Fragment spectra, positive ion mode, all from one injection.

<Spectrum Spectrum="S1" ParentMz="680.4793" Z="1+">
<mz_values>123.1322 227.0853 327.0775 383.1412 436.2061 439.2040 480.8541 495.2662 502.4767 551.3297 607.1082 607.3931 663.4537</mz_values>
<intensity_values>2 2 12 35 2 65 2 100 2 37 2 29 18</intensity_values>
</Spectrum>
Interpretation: [M+NH4]+ of C42H63O4P, probably Tris(2,4-di-tert-butylphenyl)phosphate, CC(C)(C)c1ccc(OP(=O)(Oc2ccc(C(C)(C)C)cc2C(C)(C)C)Oc2ccc(C(C)(C)C)cc2C(C)(C)C)c(C(C)(C)C)c1. Likely class: Organic phosphoric acids and derivatives. (p = 0.84). RT = 8.6 min.
Ranked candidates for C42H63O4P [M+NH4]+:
Tris(2,4-di-tert-butylphenyl)phosphate, CC(C)(C)c1ccc(OP(=O)(Oc2ccc(C(C)(C)C)cc2C(C)(C)C)Oc2ccc(C(C)(C)C)cc2C(C)(C)C)c(C(C)(C)C)c1 0.84
none of these 0.16
Peaks:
m/z 327.0775 C18H16O4P+
m/z 383.1412 C22H24O4P+
m/z 439.2040 C26H32O4P+
m/z 495.2662 C30H40O4P+
m/z 551.3297 C34H48O4P+
m/z 607.3931 C38H56O4P+
m/z 663.4537 C42H64O4P+

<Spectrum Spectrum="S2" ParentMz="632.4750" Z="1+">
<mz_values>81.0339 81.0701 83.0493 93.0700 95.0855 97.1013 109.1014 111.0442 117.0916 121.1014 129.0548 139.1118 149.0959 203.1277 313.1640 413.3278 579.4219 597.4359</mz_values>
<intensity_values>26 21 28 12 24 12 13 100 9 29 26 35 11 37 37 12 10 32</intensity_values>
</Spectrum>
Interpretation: Best ion formula, uncertain: C34H66NO9+. RT = 8.0 min.
Peaks:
m/z 81.0339 C5H5O+
m/z 81.0701 C6H9+
m/z 83.0493 C5H7O+
m/z 93.0700 C7H9+
m/z 95.0855 C7H11+
m/z 97.1013 C7H13+
m/z 109.1014 C8H13+
m/z 111.0442 C6H7O2+
m/z 117.0916 C6H13O2+
m/z 129.0548 C6H9O3+
m/z 139.1118 C9H15O+
m/z 203.1277 C10H19O4+
m/z 313.1640 C16H25O6+
m/z 413.3278 C24H45O5+
m/z 597.4359 C34H61O8+

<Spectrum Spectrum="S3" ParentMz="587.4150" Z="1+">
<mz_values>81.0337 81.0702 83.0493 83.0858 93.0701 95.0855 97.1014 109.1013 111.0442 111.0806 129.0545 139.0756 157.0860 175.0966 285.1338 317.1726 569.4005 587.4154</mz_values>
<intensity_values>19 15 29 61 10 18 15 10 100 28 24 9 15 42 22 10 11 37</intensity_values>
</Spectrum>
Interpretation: Best ion formula, uncertain: C32H59O9+. This ion alone may not settle the call. (p = 0.69). RT = 7.8 min.
Peaks:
m/z 81.0337 C5H5O+
m/z 81.0702 C6H9+
m/z 83.0493 C5H7O+
m/z 83.0858 C6H11+
m/z 93.0701 C7H9+
m/z 95.0855 C7H11+
m/z 97.1014 C7H13+
m/z 109.1013 C8H13+
m/z 111.0442 C6H7O2+
m/z 111.0806 C7H11O+
m/z 129.0545 C6H9O3+
m/z 139.0756 C8H11O2+
m/z 157.0860 C8H13O3+
m/z 175.0966 C8H15O4+
m/z 285.1338 C14H21O6+
m/z 587.4154 C32H59O9+ precursor

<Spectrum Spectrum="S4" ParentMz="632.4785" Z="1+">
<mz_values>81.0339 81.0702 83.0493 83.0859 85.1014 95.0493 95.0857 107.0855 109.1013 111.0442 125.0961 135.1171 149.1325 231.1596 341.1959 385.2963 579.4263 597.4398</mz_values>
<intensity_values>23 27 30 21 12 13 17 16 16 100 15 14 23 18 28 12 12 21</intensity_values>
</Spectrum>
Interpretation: Neutral losses: H2O + NH3 to 597.4398. Fragments with one fitting formula: 149.1325 C11H17+, 135.1171 C10H15+, 111.0442 C6H7O2+, 109.1013 C8H13+, 107.0855 C8H11+, 95.0857 C7H11+, 95.0493 C6H7O+, 85.1014 C6H13+, 83.0859 C6H11+, 83.0493 C5H7O+, 81.0702 C6H9+, 81.0339 C5H5O+. Formula: undetermined. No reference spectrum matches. RT = 7.9 min

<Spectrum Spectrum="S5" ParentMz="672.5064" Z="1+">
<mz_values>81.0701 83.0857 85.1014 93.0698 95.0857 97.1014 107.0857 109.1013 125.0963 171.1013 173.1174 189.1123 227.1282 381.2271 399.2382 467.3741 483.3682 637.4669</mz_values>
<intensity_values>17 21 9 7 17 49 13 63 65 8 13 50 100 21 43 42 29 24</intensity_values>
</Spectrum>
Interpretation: Best ion formula, uncertain: C37H70NO9+. RT = 8.4 min.
Peaks:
m/z 81.0701 C6H9+
m/z 83.0857 C6H11+
m/z 85.1014 C6H13+
m/z 93.0698 C7H9+
m/z 95.0857 C7H11+
m/z 97.1014 C7H13+
m/z 107.0857 C8H11+
m/z 109.1013 C8H13+
m/z 171.1013 C9H15O3+
m/z 173.1174 C9H17O3+
m/z 189.1123 C9H17O4+
m/z 227.1282 C12H19O4+
m/z 399.2382 C21H35O7+
m/z 467.3741 C28H51O5+
m/z 483.3682 C28H51O6+
m/z 637.4669 C37H65O8+

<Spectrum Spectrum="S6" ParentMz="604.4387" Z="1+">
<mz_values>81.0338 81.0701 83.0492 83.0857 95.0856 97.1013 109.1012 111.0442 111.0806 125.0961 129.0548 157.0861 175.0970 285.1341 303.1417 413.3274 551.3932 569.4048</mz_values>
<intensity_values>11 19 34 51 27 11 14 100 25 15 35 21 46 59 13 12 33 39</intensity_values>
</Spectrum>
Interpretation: Best ion formula, uncertain: C30H63NNaO9+. This ion alone may not settle the call. (p = 0.55). RT = 7.8 min.
Peaks:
m/z 81.0338 C5H5O+
m/z 81.0701 C6H9+
m/z 83.0492 C5H7O+
m/z 83.0857 C6H11+
m/z 95.0856 C7H11+
m/z 97.1013 C7H13+
m/z 109.1012 C8H13+
m/z 111.0442 C6H7O2+
m/z 111.0806 C7H11O+
m/z 129.0548 C6H9O3+
m/z 157.0861 C8H13O3+
m/z 175.0970 C8H15O4+
m/z 285.1341 C14H21O6+
m/z 303.1417 C12H24NaO7+

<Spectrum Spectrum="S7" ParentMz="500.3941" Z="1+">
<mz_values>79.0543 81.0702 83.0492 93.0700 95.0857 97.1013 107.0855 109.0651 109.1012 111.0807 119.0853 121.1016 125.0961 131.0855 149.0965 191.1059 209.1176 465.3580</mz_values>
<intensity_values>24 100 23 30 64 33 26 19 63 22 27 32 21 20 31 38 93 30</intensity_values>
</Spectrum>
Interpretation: Ion C28H54NO6+, likely [M+NH4]+ of C28H50O6; structure open. (p = 0.74). RT = 7.9 min.
Peaks:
m/z 79.0543 C6H7+
m/z 81.0702 C6H9+
m/z 83.0492 C5H7O+
m/z 93.0700 C7H9+
m/z 95.0857 C7H11+
m/z 97.1013 C7H13+
m/z 107.0855 C8H11+
m/z 109.0651 C7H9O+
m/z 109.1012 C8H13+
m/z 111.0807 C7H11O+
m/z 119.0853 C9H11+
m/z 131.0855 C10H11+
m/z 209.1176 C12H17O3+
m/z 465.3580 C28H49O5+

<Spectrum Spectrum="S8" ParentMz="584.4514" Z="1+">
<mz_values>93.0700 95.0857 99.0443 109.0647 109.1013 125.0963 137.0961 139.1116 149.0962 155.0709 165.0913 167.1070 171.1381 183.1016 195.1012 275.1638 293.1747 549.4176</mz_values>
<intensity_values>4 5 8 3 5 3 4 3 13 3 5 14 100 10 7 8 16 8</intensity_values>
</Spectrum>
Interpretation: Best ion formula, uncertain: C33H62NO7+. This ion alone may not settle the call. (p = 0.55). RT = 8.3 min.
Peaks:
m/z 95.0857 C7H11+
m/z 99.0443 C5H7O2+
m/z 109.1013 C8H13+
m/z 165.0913 C10H13O2+
m/z 167.1070 C10H15O2+
m/z 171.1381 C10H19O2+
m/z 183.1016 C10H15O3+
m/z 195.1012 C11H15O3+
m/z 275.1638 C17H23O3+
m/z 293.1747 C17H25O4+
m/z 549.4176 C33H57O6+

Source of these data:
Species named by the depositors: Homo sapiens
MS platform: Q Exactive
Preparation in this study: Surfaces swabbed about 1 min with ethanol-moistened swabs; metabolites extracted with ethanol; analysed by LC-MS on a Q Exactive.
Material: surface swab
Extract: ethanol
Setting: house
Project: Homechem LCMS data
